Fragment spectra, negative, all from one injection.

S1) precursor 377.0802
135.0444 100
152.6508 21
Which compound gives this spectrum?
Best ion formula, uncertain: C19H18ClO6-. A better scan would help confirm this. (p = 0.81). Eluted at 2.3 min. CE 30.
Fragment ions: 135.0444: C8H7O2-

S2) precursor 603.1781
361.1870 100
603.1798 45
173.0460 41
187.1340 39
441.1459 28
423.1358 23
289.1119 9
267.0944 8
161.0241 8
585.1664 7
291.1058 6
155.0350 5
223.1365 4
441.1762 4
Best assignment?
Best ion formula, uncertain: C26H35O14S-. (p = 0.83). Eluted at 4.1 min. CE 30.
Fragment ions: 155.0350: C7H7O4-; 161.0241: C9H5O3-; 173.0460: C7H9O5-; 187.1340: C10H19O3-; 223.1365: C10H23O3S-; 289.1119: C13H21O5S-; 291.1058: C16H19O3S-; 361.1870: C17H29O8-; 585.1664: C26H33O13S- (H2O lost); 603.1798: C26H35O14S- (precursor)

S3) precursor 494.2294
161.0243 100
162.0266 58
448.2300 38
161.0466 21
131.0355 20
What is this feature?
No annotation. Eluted at 4.3 min. CE 30.

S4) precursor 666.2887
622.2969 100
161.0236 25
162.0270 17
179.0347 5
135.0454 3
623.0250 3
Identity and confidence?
Composition C33H45O14-; not identified further. The selected precursor is its M+1 isotope peak. Eluted at 4.4 min. CE 30.

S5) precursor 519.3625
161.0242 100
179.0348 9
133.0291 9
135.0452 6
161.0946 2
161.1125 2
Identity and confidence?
Tentative formulas, best first: C31H52O4P- 0.30. The spectrum may be mixed. Eluted at 4.7 min. CE 30.

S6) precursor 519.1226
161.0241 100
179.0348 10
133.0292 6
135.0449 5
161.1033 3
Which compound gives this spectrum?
Tentative formulas, best first: C18H23N4O14- 0.23. The spectrum may be mixed. Eluted at 4.7 min. CE 30.

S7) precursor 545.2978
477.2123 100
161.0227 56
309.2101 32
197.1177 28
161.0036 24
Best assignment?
Best ion formula, uncertain: C27H45O11-. This ion alone may not settle the call. Much of the strong signal is not assigned to this ion. Eluted at 4.8 min. CE 30.

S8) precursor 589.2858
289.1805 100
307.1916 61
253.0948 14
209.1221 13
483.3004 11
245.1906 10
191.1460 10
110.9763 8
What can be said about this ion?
Best ion formula, uncertain: C28H45O13-. (p = 0.80). Eluted at 4.8 min. CE 30.
Fragment ions: 245.1906: C17H25O-; 289.1805: C18H25O3-; 307.1916: C18H27O4-

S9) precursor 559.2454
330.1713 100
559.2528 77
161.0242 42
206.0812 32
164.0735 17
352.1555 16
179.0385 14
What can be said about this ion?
Tentative formulas, best first: C24H39N4O9S- 0.59. The first would be C24H40N4O9S as [M-H]-. If C24H39N4O9S-: fragments: 206.0812 C11H12NO3-, 161.0242 C9H5O3-. Eluted at 4.9 min. CE 30.

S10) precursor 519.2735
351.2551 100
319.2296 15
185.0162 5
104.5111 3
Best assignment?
Best ion formula, uncertain: C25H44O9P-. This ion alone may not settle the call. (p = 0.53). Eluted at 7.1 min. CE 30.
Fragment ions: 351.2551: C21H35O4- (C4H9O5P lost)

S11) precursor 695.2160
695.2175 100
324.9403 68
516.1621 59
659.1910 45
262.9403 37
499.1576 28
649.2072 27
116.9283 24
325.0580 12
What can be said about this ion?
Precursor loses 2 H2O to 659.1910, CH2O2 to 649.2072. Tentative formulas, best first: C27H39N2O19- 0.47. Eluted at 7.2 min. CE 30.

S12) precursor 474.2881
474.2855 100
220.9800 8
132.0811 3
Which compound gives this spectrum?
Best ion formula, uncertain: C28H42O4P-. The selected precursor is its M+1 isotope peak. Eluted at 8.9 min. CE 30.

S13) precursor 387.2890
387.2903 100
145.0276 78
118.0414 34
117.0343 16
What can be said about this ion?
Composition C25H39O3-; not identified further. A better scan would help confirm this. Eluted at 9.2 min. CE 30.

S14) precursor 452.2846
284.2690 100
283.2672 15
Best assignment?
Best ion formula, uncertain: C22H44O7P-. The selected precursor is its M+1 isotope peak. Eluted at 10.0 min. CE 30.

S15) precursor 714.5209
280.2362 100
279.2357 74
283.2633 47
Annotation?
Composition C40H74O8P-; not identified further. The selected precursor is its M+1 isotope peak. Eluted at 10.5 min. CE 30.

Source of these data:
Sample origin: Ipomoea batatas
MS platform: Shimadzu LCMS-9030
Extract: 80% methanol
Method: reversed-phase C18, negative mode, Shimadzu LCMS-9030 qTOF
Strain: Blesbok
Material: leaves
Run details: number: 3; sample source: leaves Biological Replication
Project: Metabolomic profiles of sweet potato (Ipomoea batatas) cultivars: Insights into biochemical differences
